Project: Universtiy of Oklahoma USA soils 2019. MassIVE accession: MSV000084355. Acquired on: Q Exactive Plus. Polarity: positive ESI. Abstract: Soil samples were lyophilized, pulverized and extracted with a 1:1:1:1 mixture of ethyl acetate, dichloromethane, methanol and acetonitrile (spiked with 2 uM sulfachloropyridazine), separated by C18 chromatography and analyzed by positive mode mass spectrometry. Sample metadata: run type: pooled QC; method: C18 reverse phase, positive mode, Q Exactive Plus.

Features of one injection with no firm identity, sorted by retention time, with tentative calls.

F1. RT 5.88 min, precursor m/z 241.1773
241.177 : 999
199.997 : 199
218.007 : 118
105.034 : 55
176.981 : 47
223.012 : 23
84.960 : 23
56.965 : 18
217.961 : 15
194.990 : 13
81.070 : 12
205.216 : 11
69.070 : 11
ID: No confident match or formula.

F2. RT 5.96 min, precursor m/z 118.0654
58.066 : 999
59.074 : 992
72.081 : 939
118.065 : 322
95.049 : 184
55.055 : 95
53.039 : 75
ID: Composition C8H8N+; not identified further.

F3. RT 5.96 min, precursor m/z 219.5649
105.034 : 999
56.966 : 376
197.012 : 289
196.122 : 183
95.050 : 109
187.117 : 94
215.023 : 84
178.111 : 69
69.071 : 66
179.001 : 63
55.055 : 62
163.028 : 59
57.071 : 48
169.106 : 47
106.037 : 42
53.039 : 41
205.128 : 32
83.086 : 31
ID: No confident match or formula.
